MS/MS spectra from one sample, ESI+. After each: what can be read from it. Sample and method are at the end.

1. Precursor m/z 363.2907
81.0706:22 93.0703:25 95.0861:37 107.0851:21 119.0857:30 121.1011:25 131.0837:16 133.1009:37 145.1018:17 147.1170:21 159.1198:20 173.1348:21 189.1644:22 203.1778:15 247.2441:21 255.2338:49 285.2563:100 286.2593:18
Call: The ion is C23H39O3+. Retention time: 5.6 min.

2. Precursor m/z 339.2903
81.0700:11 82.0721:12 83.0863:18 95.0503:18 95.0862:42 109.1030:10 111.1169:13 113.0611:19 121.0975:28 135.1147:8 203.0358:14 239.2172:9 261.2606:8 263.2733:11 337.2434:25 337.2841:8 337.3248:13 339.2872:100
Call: Fragments with one fitting formula: 121.0975 C4H13N2O2+, 111.1169 C8H15+, 95.0862 C7H11+, 83.0863 C6H11+, 81.0700 C6H9+. No formula scored well. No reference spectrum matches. Retention time: 5.6 min.

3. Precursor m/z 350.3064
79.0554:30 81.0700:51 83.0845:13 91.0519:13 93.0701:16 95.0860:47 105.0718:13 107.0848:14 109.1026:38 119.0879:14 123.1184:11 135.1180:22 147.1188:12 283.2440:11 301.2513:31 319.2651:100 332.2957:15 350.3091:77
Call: Precursor loses H2O to 332.2957, CH5N to 319.2651. Tentative formulas, best first: C22H40NO2+ 0.79. If right, neutral C22H39NO2, [M+H]+. Under C22H40NO2+: main product ions: 332.2957 C22H38NO+, 319.2651 C21H35O2+, 283.2440 C21H31+, 135.1180 C10H15+, 95.0860 C7H11+, 93.0701 C7H9+, 81.0700 C6H9+, 79.0554 C6H7+. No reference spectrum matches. Retention time: 5.7 min.

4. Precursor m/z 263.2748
81.0698:60[C6H9+ (C13H26 lost)] 83.0866:28[C6H11+ (C13H24 lost)] 85.1019:8[C6H13+ (C13H22 lost)] 93.0676:17 95.0862:100[C7H11+ (C12H24 lost)] 97.1023:15[C7H13+ (C12H22 lost)] 109.1016:59[C8H13+ (C11H22 lost)] 110.1045:7 111.1162:23[C8H15+ (C11H20 lost)] 123.1195:25 137.1315:19 151.0877:11 151.1533:16 165.1662:6 179.1807:6[C13H23+ (C6H12 lost)] 190.0826:7 235.1363:7 263.2751:45[C19H35+ (precursor)]
Call: Best ion formula, uncertain: C19H35+. This ion alone may not settle the call. Confidence 0.85. Retention time: 5.6 min.

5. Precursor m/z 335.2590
79.0539:5[C6H7+] 81.0330:27[C5H5O+] 81.0706:7[C6H9+] 95.0487:52[C6H7O+] 95.0845:7 97.0657:5[C6H9O+] 103.0516:4 105.0732:5 107.0504:18 109.0989:6 123.0808:4 129.0677:5 133.1025:6[C10H13+] 135.1185:6 275.2385:100[C19H31O+ (C2H4O2 lost)] 276.2426:24 315.2259:5 317.2508:5
Call: Best ion formula, uncertain: C21H35O3+. This scan alone may not settle the call. Confidence 0.79. Retention time: 5.6 min.
Structure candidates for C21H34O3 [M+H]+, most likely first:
COC(=O)C1(C)CCCC2(C)C3CCC4(C)CCOC4C3CCC12: 7%
COC(=O)C1(C)CCCC2(C)C3CC4OCCC4C(C)C3CCC12: 5%
none of these: 88%

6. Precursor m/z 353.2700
81.0333:24[C5H5O+] 81.0703:7[C6H9+] 87.0449:12[C4H7O2+] 95.0494:38[C6H7O+] 95.0870:7 96.0510:4 107.0471:7 109.0637:4 109.1031:5 113.0599:56[C6H9O2+] 119.0889:4 137.0950:4 275.2369:57[C19H31O+ (C2H6O3 lost)] 276.2402:19 293.2484:100[C19H33O2+ (C2H4O2 lost)] 294.2481:12 320.2628:3 351.3132:4
Call: Best ion formula, uncertain: C21H37O4+. Confidence 0.66. Retention time: 5.6 min.
Structure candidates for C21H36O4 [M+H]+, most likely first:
Persenone C, CCC=CCCCCCCCCCC=CC(=O)CC(O)COC(C)=O: 39%
none of these: 61%

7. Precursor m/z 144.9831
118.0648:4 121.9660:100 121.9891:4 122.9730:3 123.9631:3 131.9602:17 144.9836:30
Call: Likely inorganic or metal-containing ion. Confidence 0.80. Retention time: 5.6 min.

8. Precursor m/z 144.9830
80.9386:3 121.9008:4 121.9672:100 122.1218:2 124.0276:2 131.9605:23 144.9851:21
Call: Likely inorganic or metal-containing ion. Confidence 0.80. Retention time: 6.1 min.

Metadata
Source: Homo sapiens
Instrument: maXis
Study design: Fecal swab extracts from American Gut participants were profiled by untargeted LC-MS/MS. The design compares people who eat more than 30 types of plants per week with those who eat fewer than 10.
Extract: 90% ethanol-water
Material: feces (swab extract)
Dataset: AMG Veg 500 09222016
